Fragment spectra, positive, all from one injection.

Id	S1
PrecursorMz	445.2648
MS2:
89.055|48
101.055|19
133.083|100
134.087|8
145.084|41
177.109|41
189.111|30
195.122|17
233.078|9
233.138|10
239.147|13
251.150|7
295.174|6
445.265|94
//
Ion formula C19H41O11+; adduct and structure open. Elutes at 144 s.

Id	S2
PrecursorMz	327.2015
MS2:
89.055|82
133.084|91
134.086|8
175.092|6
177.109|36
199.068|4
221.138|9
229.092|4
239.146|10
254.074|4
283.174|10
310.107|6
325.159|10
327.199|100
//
Best ion formula, uncertain: C14H31O8+. A better scan would help confirm this. Elutes at 138 s.

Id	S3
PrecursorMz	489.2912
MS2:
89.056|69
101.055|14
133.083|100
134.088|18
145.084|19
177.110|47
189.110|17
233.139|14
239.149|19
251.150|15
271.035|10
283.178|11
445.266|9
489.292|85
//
Best ion formula, uncertain: C21H45O12+. Elutes at 147 s.

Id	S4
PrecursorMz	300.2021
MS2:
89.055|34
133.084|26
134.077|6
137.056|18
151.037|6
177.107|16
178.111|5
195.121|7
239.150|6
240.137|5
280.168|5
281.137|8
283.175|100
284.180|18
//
Best ion formula, uncertain: C12H30NO7+. Another ion of the same compound would help confirm this. Estimated probability 0.85. Elutes at 131 s.
Fragment ions: 283.175 = C12H27O7+ | 239.150 = C10H23O6+ | 195.121 = C8H19O5+ | 133.084 = C6H13O3+

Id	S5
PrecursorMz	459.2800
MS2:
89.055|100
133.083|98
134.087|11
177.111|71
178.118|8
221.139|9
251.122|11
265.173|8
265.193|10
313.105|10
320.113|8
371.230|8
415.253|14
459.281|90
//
Ion formula C20H43O11+; adduct and structure open. Much of the strong signal is not assigned to this ion. Elutes at 151 s.

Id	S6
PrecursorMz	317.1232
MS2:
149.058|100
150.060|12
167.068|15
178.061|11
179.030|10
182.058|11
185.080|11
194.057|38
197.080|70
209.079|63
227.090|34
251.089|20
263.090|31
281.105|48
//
Likely formula C14H20O8 ([M+H]+, ion C14H21O8+). Estimated probability 0.89. Elutes at 137 s.
Fragment ions: 263.090 = C14H15O5+ | 251.089 = C13H15O5+ | 227.090 = C11H15O5+ | 209.079 = C11H13O4+ | 197.080 = C10H13O4+ | 185.080 = C9H13O4+ | 167.068 = C9H11O3+ | 149.058 = C9H9O2+

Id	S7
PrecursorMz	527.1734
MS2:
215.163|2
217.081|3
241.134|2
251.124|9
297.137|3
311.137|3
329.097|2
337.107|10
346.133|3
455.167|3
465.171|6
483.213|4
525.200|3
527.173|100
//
Best ion formula, uncertain: C22H32NaO13+. Another ion of the same compound would help confirm this. Elutes at 142 s.

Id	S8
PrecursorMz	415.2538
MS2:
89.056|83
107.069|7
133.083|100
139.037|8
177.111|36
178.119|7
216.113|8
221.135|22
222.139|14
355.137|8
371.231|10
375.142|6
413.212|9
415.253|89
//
Ion formula C18H39O10+; adduct and structure open. A better scan would help confirm this. Elutes at 148 s.

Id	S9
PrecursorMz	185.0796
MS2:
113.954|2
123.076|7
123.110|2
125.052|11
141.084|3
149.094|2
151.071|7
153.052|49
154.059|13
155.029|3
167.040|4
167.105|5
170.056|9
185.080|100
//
Likely 3,4,5-Trimethoxyphenol, COc1cc(O)cc(OC)c1OC or a close isomer (C9H12O4, [M+H]+). Class: Phenols. Estimated probability 0.73. Elutes at 137 s.
Chance of each structure for C9H12O4 [M+H]+: 0.32 3,4,5-Trimethoxyphenol, COc1cc(O)cc(OC)c1OC | 0.15 2,4,5-trimethoxyphenol, COc1cc(OC)c(OC)cc1O | 0.04 2,3,5-trimethoxyphenol, COc1cc(O)c(OC)c(OC)c1 | 0.04 2,4,6-Trimethoxyphenol, COc1cc(OC)c(O)c(OC)c1 | 0.45 none of these
Fragment ions: 185.080 = C9H13O4+ (precursor) | 153.052 = C8H9O3+

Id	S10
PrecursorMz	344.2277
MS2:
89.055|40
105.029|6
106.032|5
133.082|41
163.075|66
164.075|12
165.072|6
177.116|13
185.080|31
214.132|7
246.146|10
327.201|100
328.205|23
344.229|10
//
Tentatively heptaethylene glycol, OCCOCCOCCOCCOCCOCCOCCO (C14H30O8, [M+NH4]+). A better scan would help confirm this. Estimated probability 0.52. Elutes at 139 s.
Chance of each structure for C14H30O8 [M+NH4]+: 0.52 heptaethylene glycol, OCCOCCOCCOCCOCCOCCOCCO | 0.48 none of these
Fragment ions: 344.229 = C14H34NO8+ (precursor) | 327.201 = C14H31O8+ | 185.080 = C9H13O4+ | 163.075 = C10H11O2+

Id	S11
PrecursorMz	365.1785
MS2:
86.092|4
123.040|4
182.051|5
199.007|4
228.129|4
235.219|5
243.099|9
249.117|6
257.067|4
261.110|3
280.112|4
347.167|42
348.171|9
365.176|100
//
Losses from the precursor: H2O to 347.167. Elutes at 133 s.

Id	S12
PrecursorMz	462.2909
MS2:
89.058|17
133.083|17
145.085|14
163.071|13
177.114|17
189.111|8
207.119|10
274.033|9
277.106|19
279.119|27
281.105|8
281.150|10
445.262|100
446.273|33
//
Likely formula C19H40O11 ([M+NH4]+, ion C19H44NO11+). Class: Glycerolipids. A better scan would help confirm this. Estimated probability 0.87. Elutes at 144 s.
Fragment ions: 445.262 = C19H41O11+ | 189.111 = C9H17O4+ | 145.085 = C7H13O3+ | 89.058 = C4H9O2+

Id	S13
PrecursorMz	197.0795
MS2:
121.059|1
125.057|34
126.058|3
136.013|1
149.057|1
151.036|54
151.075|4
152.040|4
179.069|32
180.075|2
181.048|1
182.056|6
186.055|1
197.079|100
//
Ion formula C10H13O4+; adduct and structure open. A better scan would help confirm this. Elutes at 136 s.

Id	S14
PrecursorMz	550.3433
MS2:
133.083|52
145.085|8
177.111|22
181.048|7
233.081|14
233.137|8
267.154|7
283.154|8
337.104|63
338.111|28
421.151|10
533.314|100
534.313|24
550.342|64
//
Ion formula C23H52NO13+; adduct and structure open. Class: Glycerolipids. A better scan would help confirm this. Estimated probability 0.91. Elutes at 149 s.
Fragment ions: 550.342 = C23H52NO13+ (precursor) | 534.313 = C22H48NO13+ | 533.314 = C23H49O13+ | 283.154 = C15H23O5+ | 233.137 = C11H21O5+ | 233.081 = C13H13O4+ | 181.048 = C9H9O4+ | 177.111 = C8H17O4+ | 145.085 = C7H13O3+

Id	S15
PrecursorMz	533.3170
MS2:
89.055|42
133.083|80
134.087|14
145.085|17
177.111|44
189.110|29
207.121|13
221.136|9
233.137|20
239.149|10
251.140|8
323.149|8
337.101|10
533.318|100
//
Ion formula C23H49O13+; adduct and structure open. A better scan would help confirm this. Elutes at 149 s.

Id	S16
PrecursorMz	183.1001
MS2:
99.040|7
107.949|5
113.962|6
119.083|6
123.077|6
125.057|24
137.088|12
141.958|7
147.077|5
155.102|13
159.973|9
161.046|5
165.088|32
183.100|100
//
Best ion formula, uncertain: C10H15O3+. Elutes at 129 s.

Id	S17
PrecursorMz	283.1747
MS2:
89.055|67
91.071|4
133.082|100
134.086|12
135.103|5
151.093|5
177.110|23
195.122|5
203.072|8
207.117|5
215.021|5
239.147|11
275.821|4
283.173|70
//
Ion formula C12H27O7+; adduct and structure open. A better scan would help confirm this. Much of the strong signal is not assigned to this ion. Elutes at 131 s.

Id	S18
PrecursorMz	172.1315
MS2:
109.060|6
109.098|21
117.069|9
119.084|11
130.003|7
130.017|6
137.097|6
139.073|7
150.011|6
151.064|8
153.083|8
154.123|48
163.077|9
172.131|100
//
Ion formula C9H18NO2+; adduct and structure open. Possibly formed in the source. Elutes at 148 s.

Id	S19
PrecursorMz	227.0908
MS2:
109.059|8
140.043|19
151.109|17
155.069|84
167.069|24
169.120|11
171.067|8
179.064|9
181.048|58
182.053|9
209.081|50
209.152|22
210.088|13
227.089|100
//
Likely formula C11H14O5 ([M+H]+, ion C11H15O5+). Estimated probability 0.78. Elutes at 143 s.
Chance of each structure for C11H14O5 [M+H]+: 0.38 COc1cc(C(=O)CCO)cc(OC)c1O | 0.03 3-(3,5-dimethoxyphenoxy)propanoic acid, COc1cc(OC)cc(OCCC(=O)O)c1 | 0.59 none of these
Fragment ions: 227.089 = C11H15O5+ (precursor) | 209.081 = C11H13O4+ | 181.048 = C9H9O4+ | 167.069 = C9H11O3+ | 155.069 = C8H11O3+

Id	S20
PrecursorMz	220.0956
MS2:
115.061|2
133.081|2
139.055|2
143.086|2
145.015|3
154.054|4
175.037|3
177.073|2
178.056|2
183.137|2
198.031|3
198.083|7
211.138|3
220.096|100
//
Best ion formula, uncertain: C10H15NNaO3+. Another ion of the same compound would help confirm this. Elutes at 139 s.

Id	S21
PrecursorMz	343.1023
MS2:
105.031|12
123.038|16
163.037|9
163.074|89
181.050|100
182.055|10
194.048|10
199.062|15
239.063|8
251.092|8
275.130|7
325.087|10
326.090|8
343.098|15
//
Likely formula C15H20O10 ([M+H-H2O]+, ion C15H19O9+). A better scan would help confirm this. Estimated probability 0.86. Elutes at 129 s.
Chance of each structure for C15H20O10 [M+H-H2O]+: 0.42 COc1cc(C(=O)OCC2OC(O)C(O)C(O)C2O)cc(OC)c1O | 0.08 Benzoic acid + 1O, 2MeO, O-Hex, COc1cc(C(=O)OC2OC(CO)C(O)C(O)C2O)cc(OC)c1O | 0.04 COc1cc(C(=O)OC2C(O)OC(CO)C(O)C2O)cc(OC)c1O | 0.03 COc1cc(C(=O)OCC(O)C(O)C(O)C(O)C=O)cc(OC)c1O (in silico) | 0.43 none of these
Fragment ions: 343.098 = C15H19O9+ (precursor) | 325.087 = C15H17O8+ | 251.092 = C13H15O5+ | 181.050 = C9H9O4+ | 163.074 = C10H11O2+ | 163.037 = C9H7O3+

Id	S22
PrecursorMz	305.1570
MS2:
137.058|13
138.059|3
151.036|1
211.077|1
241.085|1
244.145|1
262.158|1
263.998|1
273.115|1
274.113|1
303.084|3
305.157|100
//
Tentatively Hexaethylene glycol, OCCOCCOCCOCCOCCOCCO (C12H26O7, [M+Na]+). Another ion of the same compound would help confirm this. Estimated probability 0.53. Elutes at 132 s.

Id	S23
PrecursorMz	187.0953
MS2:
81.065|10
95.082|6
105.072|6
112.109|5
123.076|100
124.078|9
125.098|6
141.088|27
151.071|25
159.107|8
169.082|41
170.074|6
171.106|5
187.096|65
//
Ion formula C9H15O4+; adduct and structure open. A better scan would help confirm this. Elutes at 145 s.

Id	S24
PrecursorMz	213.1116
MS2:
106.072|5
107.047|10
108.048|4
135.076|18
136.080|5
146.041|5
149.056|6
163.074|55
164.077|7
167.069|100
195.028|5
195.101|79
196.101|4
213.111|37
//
Tentatively 4-(3-hydroxypropyl)-2,6-dimethoxyphenol, COc1cc(CCCO)cc(OC)c1O (C11H16O4, [M+H]+). Class: Phenols. A better scan would help confirm this. Estimated probability 0.53. Elutes at 136 s.
Chance of each structure for C11H16O4 [M+H]+: 0.53 4-(3-hydroxypropyl)-2,6-dimethoxyphenol, COc1cc(CCCO)cc(OC)c1O | 0.47 none of these
Fragment ions: 213.111 = C11H17O4+ (precursor) | 195.101 = C11H15O3+ | 167.069 = C9H11O3+ | 163.074 = C10H11O2+ | 107.047 = C7H7O+

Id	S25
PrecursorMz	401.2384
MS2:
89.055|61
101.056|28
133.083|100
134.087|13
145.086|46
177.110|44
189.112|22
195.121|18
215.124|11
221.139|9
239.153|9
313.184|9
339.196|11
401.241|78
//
Best ion formula, uncertain: C17H37O10+. A better scan would help confirm this. Elutes at 140 s.

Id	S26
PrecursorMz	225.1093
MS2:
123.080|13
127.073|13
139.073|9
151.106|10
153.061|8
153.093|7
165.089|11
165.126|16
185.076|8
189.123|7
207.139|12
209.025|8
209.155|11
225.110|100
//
Best ion formula, uncertain: C12H17O4+. A better scan would help confirm this. Elutes at 151 s.

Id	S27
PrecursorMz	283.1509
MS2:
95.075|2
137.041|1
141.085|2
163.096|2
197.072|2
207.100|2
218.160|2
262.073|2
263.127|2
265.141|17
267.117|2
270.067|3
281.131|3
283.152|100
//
Best ion formula, uncertain: C15H23O5+. A better scan would help confirm this. Estimated probability 0.81. Elutes at 146 s.
Chance of each structure for C15H22O5 [M+H]+: 0.11 artemisinin, CC1CCC2C(C)C(=O)OC3OC4(C)CCC1C32OO4 | 0.05 11-O-debenzoyltashironin, CC1CCC2(O)C13CC(=O)C1(C)C(O)(OCC21C)C3O | 0.04 C=C1C(O)OC2OC3(C)CCC4C(C)CCC1C24OO3 | 0.80 none of these
Fragment ions: 283.152 = C15H23O5+ (precursor) | 265.141 = C15H21O4+ | 207.100 = C12H15O3+ | 163.096 = C7H15O4+

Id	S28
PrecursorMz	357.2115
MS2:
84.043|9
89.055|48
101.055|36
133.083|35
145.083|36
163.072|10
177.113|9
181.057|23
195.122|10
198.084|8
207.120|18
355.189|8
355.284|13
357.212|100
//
Best ion formula, uncertain: C15H33O9+. Another ion of the same compound would help confirm this. Much of the strong signal is not assigned to this ion. Elutes at 133 s.

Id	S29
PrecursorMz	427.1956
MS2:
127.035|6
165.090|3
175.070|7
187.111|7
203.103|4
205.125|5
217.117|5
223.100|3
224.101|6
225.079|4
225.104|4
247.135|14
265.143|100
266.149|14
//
Likely formula C21H30O9 ([M+H]+, ion C21H31O9+). A better scan would help confirm this. Estimated probability 0.75. Elutes at 130 s.
Fragment ions: 265.143 = C15H21O4+ | 187.111 = C13H15O+

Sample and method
Species: Homo sapiens
Acquired on: maXis
Study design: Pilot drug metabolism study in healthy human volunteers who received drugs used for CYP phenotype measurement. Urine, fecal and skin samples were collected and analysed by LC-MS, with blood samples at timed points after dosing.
Material: skin
Clinical group: healthy
Project: DrugMetabolism
